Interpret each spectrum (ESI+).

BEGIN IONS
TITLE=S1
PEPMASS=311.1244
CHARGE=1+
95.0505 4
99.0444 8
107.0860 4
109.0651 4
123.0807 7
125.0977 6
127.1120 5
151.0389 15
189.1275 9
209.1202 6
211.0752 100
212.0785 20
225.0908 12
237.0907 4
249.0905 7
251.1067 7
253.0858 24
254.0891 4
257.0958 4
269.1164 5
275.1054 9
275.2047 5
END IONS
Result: Small ions: 127.1120 C8H15O+, 123.0807 C8H11O+, 99.0444 C5H7O2+. No formula scored well. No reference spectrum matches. It comes off at 2.2 min.

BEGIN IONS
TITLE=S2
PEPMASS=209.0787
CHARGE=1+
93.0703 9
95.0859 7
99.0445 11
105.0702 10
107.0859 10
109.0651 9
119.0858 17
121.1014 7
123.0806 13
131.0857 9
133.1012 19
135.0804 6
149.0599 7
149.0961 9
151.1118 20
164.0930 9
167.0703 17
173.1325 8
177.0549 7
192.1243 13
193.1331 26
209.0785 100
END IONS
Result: Small ions: 123.0806 C8H11O+, 109.0651 C7H9O+, 107.0859 C8H11+, 99.0445 C5H7O2+, 95.0859 C7H11+, 93.0703 C7H9+. No formula scored well. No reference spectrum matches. It comes off at 2.1 min.

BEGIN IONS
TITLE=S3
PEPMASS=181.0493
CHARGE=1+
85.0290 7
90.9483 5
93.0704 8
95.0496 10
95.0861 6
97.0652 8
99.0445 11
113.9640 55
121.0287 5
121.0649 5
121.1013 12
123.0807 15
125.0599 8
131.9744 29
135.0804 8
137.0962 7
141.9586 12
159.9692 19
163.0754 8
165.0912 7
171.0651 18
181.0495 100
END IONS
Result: The ion is C9H9O4+. Some main peaks are unassigned, so the spectrum may be mixed. It comes off at 2.1 min.

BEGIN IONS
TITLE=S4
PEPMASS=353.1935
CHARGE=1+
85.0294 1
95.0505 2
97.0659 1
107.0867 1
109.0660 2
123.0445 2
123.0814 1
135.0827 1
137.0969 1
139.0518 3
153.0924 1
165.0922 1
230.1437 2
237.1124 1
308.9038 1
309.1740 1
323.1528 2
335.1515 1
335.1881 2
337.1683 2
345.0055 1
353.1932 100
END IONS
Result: Ion formula probably C17H30NaO6+. The call may need more than this one scan. It comes off at 2.2 min.

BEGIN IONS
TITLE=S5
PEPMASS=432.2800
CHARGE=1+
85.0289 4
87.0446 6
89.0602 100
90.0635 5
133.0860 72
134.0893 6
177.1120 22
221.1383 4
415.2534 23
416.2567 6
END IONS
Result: [M+NH4]+ of C18H38O10, probably Nonaethylene glycol, OCCOCCOCCOCCOCCOCCOCCOCCOCCO. Likely class: Organooxygen compounds. Confidence 0.87. It comes off at 2.1 min.
Assigned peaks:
m/z 85.0289 C4H5O2+
m/z 87.0446 C4H7O2+
m/z 89.0602 C4H9O2+ (piece *CCOCCO)
m/z 133.0860 C6H13O3+ (piece *CCOCCOCCO)
m/z 177.1120 C8H17O4+ (piece *CCOCCOCCOCCO)
m/z 221.1383 C10H21O5+ (piece *CCOCCOCCOCCOCCO)
m/z 415.2534 C18H39O10+ loss of NH3
Possible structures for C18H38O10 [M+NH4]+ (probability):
Nonaethylene glycol, OCCOCCOCCOCCOCCOCCOCCOCCOCCO 0.87
not listed 0.13

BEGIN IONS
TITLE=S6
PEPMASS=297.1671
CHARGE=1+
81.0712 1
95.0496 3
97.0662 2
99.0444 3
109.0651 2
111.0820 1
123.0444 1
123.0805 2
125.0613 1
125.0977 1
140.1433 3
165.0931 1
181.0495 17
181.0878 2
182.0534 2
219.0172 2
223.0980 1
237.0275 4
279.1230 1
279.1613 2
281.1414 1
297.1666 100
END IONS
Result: Ion formula probably C14H26NaO5+. The call may need more than this one scan. It comes off at 2.1 min.

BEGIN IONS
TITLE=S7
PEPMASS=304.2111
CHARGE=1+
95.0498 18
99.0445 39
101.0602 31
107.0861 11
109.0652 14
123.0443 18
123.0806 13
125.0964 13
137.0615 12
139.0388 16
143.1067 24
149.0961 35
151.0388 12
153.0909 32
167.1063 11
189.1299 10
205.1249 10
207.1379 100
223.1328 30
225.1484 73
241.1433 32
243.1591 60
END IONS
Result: Ion formula probably C15H30NO5+. A better scan would help confirm this. Confidence 0.73. It comes off at 2.1 min.
Assigned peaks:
m/z 95.0498 C6H7O+
m/z 99.0445 C5H7O2+
m/z 101.0602 C5H9O2+
m/z 107.0861 C8H11+
m/z 109.0652 C7H9O+
m/z 123.0443 C7H7O2+
m/z 123.0806 C8H11O+
m/z 125.0964 C8H13O+
m/z 139.0388 C7H7O3+
m/z 143.1067 C8H15O2+
m/z 149.0961 C10H13O+
m/z 151.0388 C8H7O3+
m/z 153.0909 C9H13O2+
m/z 167.1063 C10H15O2+
m/z 207.1379 C13H19O2+ loss of C2H11NO3
m/z 223.1328 C13H19O3+ loss of C2H11NO2
m/z 225.1484 C13H21O3+ loss of C2H9NO2
m/z 241.1433 C13H21O4+ loss of C2H9NO
m/z 243.1591 C13H23O4+ loss of C2H7NO

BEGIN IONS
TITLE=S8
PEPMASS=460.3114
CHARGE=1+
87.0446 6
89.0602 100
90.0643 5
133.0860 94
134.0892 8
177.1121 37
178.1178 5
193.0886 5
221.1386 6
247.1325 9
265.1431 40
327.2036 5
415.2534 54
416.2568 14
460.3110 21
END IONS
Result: Tentatively PEG-10EO, CCOCCOCCOCCOCCOCCOCCOCCOCCOCCO (C20H42O10, [M+NH4]+). Confidence 0.53. It comes off at 2.1 min.
Assigned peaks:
m/z 87.0446 C4H7O2+
m/z 89.0602 C4H9O2+
m/z 133.0860 C6H13O3+
m/z 177.1121 C8H17O4+
m/z 221.1386 C10H21O5+
m/z 247.1325 C15H19O3+
m/z 415.2534 C18H39O10+ loss of C2H7N
m/z 460.3110 C20H46NO10+ precursor
Possible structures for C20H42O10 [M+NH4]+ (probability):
PEG-10EO, CCOCCOCCOCCOCCOCCOCCOCCOCCOCCO 0.53
not listed 0.47

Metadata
Listed for the study as a whole: Homo sapiens, environmental samples
MS platform: Orbitrap (Q-Exactive)
Study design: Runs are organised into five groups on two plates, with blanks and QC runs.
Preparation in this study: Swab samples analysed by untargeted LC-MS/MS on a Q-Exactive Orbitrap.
Material: swab
